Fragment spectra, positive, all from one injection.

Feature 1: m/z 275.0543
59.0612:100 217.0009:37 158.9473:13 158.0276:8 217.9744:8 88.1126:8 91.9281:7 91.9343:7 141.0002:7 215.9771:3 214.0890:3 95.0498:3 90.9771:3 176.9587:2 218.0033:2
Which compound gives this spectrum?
By mass alone: 59.0612 C2H7N2+. No formula scored well. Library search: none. Retention time: 1.1 min.

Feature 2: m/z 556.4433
59.0612:100 89.0603:64[C4H9O2+] 133.0863:32[C6H13O3+] 371.2285:26[C16H35O9+ (loss of C12H27N)] 87.0446:13[C4H7O2+] 73.0290:11[C3H5O2+] 88.1126:10 91.9315:9 427.4780:7 447.9948:7 294.9089:7 177.1122:7[C8H17O4+] 71.0867:7[C5H11+] 223.9369:7 99.9433:7 426.3717:6 57.0194:6 104.9846:5
Annotation?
Best ion formula, uncertain: C28H62NO9+. Retention time: 1.2 min.

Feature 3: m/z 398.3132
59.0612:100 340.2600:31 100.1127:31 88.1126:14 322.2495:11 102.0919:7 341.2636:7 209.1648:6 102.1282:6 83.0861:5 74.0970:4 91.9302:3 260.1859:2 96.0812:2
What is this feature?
By mass alone: 102.1282 C6H16N+, 100.1127 C6H14N+, 88.1126 C5H14N+, 59.0612 C2H7N2+. Ranked ion formulas (unconfirmed): C20H40N5O3+, score 0.10. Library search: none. Retention time: 1.8 min.

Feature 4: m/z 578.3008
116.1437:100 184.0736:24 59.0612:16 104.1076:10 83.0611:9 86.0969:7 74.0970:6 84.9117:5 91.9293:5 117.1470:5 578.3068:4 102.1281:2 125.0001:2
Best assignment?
By mass alone: 116.1437 C7H18N+, 104.1076 C5H14NO+, 86.0969 C5H12N+, 83.0611 C4H7N2+, 74.0970 C4H12N+, 59.0612 C2H7N2+. No formula scored well. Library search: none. Retention time: 2.3 min.

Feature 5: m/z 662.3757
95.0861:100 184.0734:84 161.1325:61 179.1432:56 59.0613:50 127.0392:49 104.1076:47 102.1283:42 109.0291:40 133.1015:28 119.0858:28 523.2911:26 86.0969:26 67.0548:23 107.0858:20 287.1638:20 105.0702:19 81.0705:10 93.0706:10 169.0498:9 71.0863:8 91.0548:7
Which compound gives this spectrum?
By mass alone: 161.1325 C12H17+, 133.1015 C10H13+, 119.0858 C9H11+, 109.0291 C6H5O2+, 107.0858 C8H11+, 105.0702 C8H9+, 104.1076 C5H14NO+, 102.1283 C6H16N+, 95.0861 C7H11+, 93.0706 C7H9+, 91.0548 C7H7+, 86.0969 C5H12N+, 81.0705 C6H9+, 71.0863 C5H11+, 67.0548 C5H7+, 59.0613 C2H7N2+. Possible markers: 104.1076 (choline). No formula scored well. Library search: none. Retention time: 2.9 min.

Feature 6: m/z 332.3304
332.3318:100[C23H42N+ precursor] 91.0548:68[C7H7+] 240.2687:25[C16H34N+ (loss of C7H8)] 58.0661:19[C3H8N+] 91.9336:6 91.9282:5 121.1010:3[C9H13+] 98.9848:3 167.8004:3 59.0614:3 209.1797:3 74.9186:3 138.0640:2 161.0166:2 113.0604:2 53.0616:2 55.0240:2
Best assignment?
[M]+ of C23H42N; a weak lead is Benzyl-dimethyl-tetradecylammonium, CCCCCCCCCCCCCC[N+](C)(C)Cc1ccccc1 or something close to it. This scan alone may not settle the call. Retention time: 3.3 min.
Ranked candidates for C23H42N [M]+: 0.57 Benzyl-dimethyl-tetradecylammonium, CCCCCCCCCCCCCC[N+](C)(C)Cc1ccccc1; 0.04 benzyl-dimethyl-(2-methyltridecyl)azanium, CCCCCCCCCCCC(C)C[N+](C)(C)Cc1ccccc1; 0.03 benzyl-(2-ethyldodecyl)-dimethylazanium, CCCCCCCCCCC(CC)C[N+](C)(C)Cc1ccccc1; 0.36 other

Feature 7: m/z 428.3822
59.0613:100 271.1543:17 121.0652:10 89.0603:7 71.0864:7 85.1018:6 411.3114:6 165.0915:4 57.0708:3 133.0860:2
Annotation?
By mass alone: 89.0603 C4H9O2+, 85.1018 C6H13+, 71.0864 C5H11+, 59.0613 C2H7N2+. Ranked ion formulas (unconfirmed): C24H50N3O3+, score 0.09. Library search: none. Retention time: 3.9 min.

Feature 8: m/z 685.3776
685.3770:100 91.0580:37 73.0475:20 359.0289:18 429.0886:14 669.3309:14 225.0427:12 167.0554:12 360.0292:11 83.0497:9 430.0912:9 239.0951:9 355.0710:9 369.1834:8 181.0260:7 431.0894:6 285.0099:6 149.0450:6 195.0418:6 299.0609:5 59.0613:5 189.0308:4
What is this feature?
Likely siloxane background ion. Retention time: 4.3 min.

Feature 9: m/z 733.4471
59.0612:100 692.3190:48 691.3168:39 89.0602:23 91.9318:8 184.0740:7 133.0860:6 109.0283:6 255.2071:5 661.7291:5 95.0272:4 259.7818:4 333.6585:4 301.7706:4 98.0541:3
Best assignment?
By mass alone: 89.0602 C4H9O2+, 59.0612 C2H7N2+. Possible markers: 89.0602 (polyethylene glycol unit). No formula scored well. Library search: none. Retention time: 4.3 min.

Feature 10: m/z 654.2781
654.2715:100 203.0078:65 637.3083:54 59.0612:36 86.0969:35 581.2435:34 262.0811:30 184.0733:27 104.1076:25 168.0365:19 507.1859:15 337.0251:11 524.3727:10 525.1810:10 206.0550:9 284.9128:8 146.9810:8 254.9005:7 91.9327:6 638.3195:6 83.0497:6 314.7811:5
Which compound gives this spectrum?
By mass alone: 104.1076 C5H14NO+, 86.0969 C5H12N+, 59.0612 C2H7N2+. Possible markers: 104.1076 (choline). No formula scored well. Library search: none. Retention time: 5.0 min.

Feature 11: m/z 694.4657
184.0736:100 59.0612:64 86.0971:18[C5H12N+] 694.4647:15[C35H69NO10P+ precursor] 125.0000:8[C2H6O4P+] 185.0777:3 60.0816:3 104.1073:2
What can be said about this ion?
Likely the lipid PC 27:1;O2 (C35H69NO10P, [M]+). Retention time: 5.3 min.

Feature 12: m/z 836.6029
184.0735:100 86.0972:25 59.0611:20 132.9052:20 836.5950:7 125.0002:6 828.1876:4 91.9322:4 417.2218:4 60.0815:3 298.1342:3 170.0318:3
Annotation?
By mass alone: 86.0972 C5H12N+, 59.0611 C2H7N2+. No formula scored well. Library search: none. Retention time: 5.8 min.

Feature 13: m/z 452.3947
89.0604:100 239.1492:73[C10H23O6+] 59.0612:66 133.0860:43 73.0289:26[C3H5O2+] 91.9326:25 155.0706:10[C8H11O3+] 90.9771:10 57.0708:9[C4H9+] 317.1942:8 435.3683:7[C24H51O6+ (loss of NH3)] 81.0702:6[C6H9+] 407.3360:6[C22H47O6+ (loss of C2H7N)] 69.0705:6[C5H9+] 60.0815:6 107.0704:6[C4H11O3+] 85.1016:6[C6H13+] 370.7816:5 145.1232:5[C8H17O2+] 88.1129:5 230.7540:5
Which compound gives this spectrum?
[M+NH4]+ of C24H50O6; a weak lead is CCCCCCCCCCCCCCOCCOCCOCCOCCOCCO or something close to it. Retention time: 6.0 min.
Ranked candidates for C24H50O6 [M+NH4]+: 0.55 CCCCCCCCCCCCCCOCCOCCOCCOCCOCCO; 0.45 other

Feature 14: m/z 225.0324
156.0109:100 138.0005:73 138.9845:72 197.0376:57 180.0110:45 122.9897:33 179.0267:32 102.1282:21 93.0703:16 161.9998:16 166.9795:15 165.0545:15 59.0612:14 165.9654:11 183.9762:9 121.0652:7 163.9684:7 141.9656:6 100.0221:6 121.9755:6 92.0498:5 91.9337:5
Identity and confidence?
Precursor loses CO to 197.0376, CH3NO to 180.0110, CH2O2 to 179.0267. By mass alone: 93.0703 C7H9+, 92.0498 C6H6N+. No formula scored well. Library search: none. Retention time: 6.2 min.

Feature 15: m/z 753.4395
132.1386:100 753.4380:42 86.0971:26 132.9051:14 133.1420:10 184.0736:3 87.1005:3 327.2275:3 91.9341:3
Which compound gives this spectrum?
By mass alone: 132.1386 C7H18NO+, 86.0971 C5H12N+. No formula scored well. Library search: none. Retention time: 6.8 min.

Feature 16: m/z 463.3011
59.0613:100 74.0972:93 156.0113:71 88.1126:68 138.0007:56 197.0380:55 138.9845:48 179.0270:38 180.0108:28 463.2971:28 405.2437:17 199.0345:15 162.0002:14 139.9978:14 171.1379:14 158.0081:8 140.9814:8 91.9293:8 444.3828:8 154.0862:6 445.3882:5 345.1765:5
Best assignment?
By mass alone: 88.1126 C5H14N+, 74.0972 C4H12N+, 59.0613 C2H7N2+. No formula scored well. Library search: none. Retention time: 7.3 min.

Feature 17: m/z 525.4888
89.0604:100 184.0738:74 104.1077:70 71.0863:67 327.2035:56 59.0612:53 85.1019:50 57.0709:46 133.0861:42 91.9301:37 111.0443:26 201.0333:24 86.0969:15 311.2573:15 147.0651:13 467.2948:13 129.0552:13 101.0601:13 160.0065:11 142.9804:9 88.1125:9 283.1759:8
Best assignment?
By mass alone: 104.1077 C5H14NO+, 89.0604 C4H9O2+, 88.1125 C5H14N+, 86.0969 C5H12N+, 85.1019 C6H13+, 71.0863 C5H11+, 59.0612 C2H7N2+, 57.0709 C4H9+. Possible markers: 104.1077 (choline), 89.0604 (polyethylene glycol unit). No formula scored well. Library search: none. Retention time: 7.4 min.

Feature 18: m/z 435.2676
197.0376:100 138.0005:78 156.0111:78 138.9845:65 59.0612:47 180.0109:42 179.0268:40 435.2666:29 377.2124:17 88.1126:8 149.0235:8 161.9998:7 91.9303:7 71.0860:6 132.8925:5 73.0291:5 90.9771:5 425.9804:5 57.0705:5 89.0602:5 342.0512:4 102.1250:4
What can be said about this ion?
By mass alone: 88.1126 C5H14N+, 71.0860 C5H11+, 59.0612 C2H7N2+. No formula scored well. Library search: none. Retention time: 7.6 min.

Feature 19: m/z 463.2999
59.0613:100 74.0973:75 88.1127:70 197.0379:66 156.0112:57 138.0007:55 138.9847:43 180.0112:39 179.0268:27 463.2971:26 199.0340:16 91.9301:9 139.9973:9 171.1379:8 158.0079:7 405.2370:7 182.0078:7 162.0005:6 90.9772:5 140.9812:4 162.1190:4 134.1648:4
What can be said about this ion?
By mass alone: 88.1127 C5H14N+, 74.0973 C4H12N+, 59.0613 C2H7N2+. No formula scored well. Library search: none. Retention time: 7.8 min.

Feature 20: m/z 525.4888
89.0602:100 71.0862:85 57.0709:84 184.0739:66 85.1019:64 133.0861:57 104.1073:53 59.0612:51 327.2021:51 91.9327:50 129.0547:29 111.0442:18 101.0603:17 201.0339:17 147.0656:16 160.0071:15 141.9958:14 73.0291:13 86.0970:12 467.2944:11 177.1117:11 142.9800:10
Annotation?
By mass alone: 104.1073 C5H14NO+, 89.0602 C4H9O2+, 86.0970 C5H12N+, 85.1019 C6H13+, 73.0291 C3H5O2+, 71.0862 C5H11+, 59.0612 C2H7N2+, 57.0709 C4H9+. Possible markers: 104.1073 (choline), 89.0602 (polyethylene glycol unit). No formula scored well. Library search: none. Retention time: 7.8 min.

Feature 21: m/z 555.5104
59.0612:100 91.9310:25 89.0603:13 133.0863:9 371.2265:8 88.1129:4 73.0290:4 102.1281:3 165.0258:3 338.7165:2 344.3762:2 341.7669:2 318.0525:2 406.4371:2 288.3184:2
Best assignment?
Ranked ion formulas (unconfirmed): C33H67N2O4+, score 0.52. The first would be C33H66N2O4 as [M+H]+. Under C33H67N2O4+: fragments: 88.1129 C5H14N+, 73.0290 C3H5O2+, 59.0612 C2H7N2+. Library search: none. Retention time: 7.9 min.

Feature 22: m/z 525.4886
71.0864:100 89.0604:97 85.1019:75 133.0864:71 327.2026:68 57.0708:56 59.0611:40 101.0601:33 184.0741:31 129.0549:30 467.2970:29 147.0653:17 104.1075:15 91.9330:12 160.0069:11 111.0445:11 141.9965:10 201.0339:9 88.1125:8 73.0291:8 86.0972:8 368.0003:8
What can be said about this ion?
By mass alone: 104.1075 C5H14NO+, 89.0604 C4H9O2+, 88.1125 C5H14N+, 86.0972 C5H12N+, 85.1019 C6H13+, 73.0291 C3H5O2+, 71.0864 C5H11+, 59.0611 C2H7N2+, 57.0708 C4H9+. Possible markers: 104.1075 (choline), 89.0604 (polyethylene glycol unit). No formula scored well. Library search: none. Retention time: 8.9 min.

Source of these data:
Acquired on: Q-Exactive
Preparation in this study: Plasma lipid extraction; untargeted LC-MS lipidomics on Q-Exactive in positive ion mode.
Sample metadata: run type: pooled QC
Project: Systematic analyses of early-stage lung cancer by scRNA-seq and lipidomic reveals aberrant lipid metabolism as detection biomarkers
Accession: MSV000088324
